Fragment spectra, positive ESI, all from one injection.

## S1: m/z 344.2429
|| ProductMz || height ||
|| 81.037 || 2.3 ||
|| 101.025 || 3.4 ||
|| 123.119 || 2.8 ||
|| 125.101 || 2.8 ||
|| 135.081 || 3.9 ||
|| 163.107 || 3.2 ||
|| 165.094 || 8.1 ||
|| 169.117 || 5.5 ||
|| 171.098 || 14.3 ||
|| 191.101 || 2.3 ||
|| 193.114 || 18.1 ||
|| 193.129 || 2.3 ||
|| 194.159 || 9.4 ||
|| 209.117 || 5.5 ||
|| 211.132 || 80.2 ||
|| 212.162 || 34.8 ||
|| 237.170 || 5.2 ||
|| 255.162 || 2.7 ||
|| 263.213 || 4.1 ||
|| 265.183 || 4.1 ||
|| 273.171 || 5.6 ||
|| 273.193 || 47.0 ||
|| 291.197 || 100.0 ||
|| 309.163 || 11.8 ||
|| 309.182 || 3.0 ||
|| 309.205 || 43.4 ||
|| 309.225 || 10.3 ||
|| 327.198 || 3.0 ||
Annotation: Tentative composition C18H34NO5+. Estimated probability 0.60. It comes off at 16.8 min.
Peak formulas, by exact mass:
211.132: C12H19O3+
237.170: C11H25O5+
273.171: C14H25O5+
291.197: C18H27O3+
309.205: C18H29O4+

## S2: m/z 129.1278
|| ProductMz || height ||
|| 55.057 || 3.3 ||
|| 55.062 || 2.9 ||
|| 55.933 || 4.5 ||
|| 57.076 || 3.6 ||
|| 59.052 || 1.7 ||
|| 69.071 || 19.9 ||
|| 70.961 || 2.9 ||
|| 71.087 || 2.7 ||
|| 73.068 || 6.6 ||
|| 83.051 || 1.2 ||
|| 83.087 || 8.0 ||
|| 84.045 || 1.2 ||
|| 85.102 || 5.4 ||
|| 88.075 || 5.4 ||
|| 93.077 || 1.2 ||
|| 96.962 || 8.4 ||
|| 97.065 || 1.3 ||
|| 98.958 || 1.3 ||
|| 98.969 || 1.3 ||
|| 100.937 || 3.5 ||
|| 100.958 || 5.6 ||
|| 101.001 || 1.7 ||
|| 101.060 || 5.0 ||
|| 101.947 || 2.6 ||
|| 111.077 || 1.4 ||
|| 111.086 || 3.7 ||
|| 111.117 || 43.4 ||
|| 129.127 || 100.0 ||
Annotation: Tentative composition C8H17O+. May be an in-source fragment. It comes off at 16.7 min.

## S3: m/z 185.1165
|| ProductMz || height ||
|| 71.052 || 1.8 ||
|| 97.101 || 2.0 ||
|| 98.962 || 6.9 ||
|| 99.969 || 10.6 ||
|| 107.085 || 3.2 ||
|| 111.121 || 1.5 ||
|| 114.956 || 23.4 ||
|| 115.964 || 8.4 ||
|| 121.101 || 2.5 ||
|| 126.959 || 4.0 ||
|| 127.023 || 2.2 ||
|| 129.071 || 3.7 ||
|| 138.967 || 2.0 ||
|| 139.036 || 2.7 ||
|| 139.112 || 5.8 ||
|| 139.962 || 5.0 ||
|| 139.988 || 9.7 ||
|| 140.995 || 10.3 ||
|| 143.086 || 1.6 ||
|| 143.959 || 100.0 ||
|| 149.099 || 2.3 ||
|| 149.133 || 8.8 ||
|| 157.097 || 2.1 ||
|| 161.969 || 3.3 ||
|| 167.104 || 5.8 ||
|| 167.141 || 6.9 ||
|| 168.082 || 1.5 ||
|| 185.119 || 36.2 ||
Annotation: Tentative composition C10H17O3+. May be an in-source fragment. Some main peaks are unassigned, so the spectrum may be mixed. It comes off at 16.9 min.

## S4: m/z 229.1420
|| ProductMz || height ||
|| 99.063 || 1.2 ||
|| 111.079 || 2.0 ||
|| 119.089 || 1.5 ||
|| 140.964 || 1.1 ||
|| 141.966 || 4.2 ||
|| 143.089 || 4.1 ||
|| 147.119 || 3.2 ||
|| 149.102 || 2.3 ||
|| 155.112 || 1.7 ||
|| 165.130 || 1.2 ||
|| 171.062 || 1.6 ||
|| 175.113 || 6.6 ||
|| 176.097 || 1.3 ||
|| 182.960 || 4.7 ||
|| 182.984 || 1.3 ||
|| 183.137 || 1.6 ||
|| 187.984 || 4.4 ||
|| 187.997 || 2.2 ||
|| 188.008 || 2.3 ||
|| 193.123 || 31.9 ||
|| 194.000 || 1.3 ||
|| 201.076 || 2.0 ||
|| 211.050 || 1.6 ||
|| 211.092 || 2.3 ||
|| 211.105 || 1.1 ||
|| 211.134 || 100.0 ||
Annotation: Tentative composition C12H21O4+. This scan alone may not settle the call. Estimated probability 0.88. It comes off at 16.8 min.
Peak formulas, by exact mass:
175.113: C12H15O+
193.123: C12H17O2+
211.134: C12H19O3+

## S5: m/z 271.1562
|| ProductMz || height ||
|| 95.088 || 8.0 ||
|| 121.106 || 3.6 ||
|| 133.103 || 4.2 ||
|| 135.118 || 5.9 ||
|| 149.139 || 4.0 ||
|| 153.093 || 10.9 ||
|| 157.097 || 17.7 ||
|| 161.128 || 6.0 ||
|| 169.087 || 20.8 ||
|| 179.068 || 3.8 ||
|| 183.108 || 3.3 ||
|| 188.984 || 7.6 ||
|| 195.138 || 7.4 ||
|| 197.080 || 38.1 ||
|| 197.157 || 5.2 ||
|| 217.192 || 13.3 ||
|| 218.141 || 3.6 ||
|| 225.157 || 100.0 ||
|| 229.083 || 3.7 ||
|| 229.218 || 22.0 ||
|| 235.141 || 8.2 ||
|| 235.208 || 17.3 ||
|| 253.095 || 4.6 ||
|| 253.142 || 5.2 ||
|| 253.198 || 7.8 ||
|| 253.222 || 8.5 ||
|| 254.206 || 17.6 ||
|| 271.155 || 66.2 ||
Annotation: The ion is C14H23O5+. This scan alone may not settle the call. It comes off at 16.6 min.

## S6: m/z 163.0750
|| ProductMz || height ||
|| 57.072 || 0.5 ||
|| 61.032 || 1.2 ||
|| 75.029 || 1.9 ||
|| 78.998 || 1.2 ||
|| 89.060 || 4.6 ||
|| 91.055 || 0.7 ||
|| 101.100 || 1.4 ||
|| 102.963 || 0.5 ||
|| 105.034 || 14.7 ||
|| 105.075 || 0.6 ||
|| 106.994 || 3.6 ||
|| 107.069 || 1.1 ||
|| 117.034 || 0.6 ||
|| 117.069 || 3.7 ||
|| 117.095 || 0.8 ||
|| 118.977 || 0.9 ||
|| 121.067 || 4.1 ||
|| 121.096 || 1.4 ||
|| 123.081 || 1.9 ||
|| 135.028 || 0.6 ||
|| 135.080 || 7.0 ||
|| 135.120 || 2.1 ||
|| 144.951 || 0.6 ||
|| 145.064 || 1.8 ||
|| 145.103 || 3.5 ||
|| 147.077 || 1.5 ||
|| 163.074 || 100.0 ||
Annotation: Losses from the precursor: H2O to 145.064, CO to 135.080, CH2O2 to 117.069. Candidate ion formulas, none certain: C10H11O2+, score 0.86. If C10H11O2+: fragment formulas: 145.064 C10H9O+, 135.080 C9H11O+, 117.069 C9H9+, 105.034 C7H5O+, 91.055 C7H7+. It comes off at 16.7 min.

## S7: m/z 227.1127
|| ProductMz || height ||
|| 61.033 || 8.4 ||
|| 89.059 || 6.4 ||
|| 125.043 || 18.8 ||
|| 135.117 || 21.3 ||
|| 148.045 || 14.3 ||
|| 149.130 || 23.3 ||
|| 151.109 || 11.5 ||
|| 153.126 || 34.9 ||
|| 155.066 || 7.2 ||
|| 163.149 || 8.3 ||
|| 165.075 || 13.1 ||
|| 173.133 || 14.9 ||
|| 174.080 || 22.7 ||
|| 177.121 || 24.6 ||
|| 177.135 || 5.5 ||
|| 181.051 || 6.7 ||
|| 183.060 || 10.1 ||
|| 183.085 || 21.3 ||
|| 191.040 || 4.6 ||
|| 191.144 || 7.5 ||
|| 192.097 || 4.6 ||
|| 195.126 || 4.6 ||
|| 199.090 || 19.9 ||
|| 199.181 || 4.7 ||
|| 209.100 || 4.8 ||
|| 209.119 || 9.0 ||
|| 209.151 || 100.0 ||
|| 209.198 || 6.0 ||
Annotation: By mass alone: 89.059 C4H9O2+. It comes off at 16.8 min.

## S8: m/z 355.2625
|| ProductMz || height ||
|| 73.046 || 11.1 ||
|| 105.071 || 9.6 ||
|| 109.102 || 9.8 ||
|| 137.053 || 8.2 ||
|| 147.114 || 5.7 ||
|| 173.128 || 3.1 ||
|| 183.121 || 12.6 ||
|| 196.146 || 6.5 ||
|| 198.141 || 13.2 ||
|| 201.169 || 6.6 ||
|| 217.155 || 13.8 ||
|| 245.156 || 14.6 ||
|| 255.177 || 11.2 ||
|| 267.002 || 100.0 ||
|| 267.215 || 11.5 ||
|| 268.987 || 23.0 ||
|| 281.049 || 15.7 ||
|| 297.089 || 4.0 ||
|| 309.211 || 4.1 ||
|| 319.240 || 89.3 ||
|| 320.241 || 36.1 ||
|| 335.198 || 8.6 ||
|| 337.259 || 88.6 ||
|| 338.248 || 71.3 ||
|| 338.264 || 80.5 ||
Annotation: Tentative composition C24H35O2+. May be an in-source fragment. It comes off at 16.7 min.

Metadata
Organism or sample type: Aspergillus sydowii
Mass spectrometer: TripleTOF 5600
Study design: Aspergillus sydowii was grown at optimal (1 M) and saturated (5.13 M) NaCl to study the metabolome under hypersaline stress. Culture supernatants were compared with their matching salt media controls without the fungus.
Preparation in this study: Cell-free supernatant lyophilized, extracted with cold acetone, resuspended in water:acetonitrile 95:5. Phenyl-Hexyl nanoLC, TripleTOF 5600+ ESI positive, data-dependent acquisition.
Material: culture supernatant
Strain: EXF-12860
Treatment: 5.13 M NaCl
Time: 4 days
Method: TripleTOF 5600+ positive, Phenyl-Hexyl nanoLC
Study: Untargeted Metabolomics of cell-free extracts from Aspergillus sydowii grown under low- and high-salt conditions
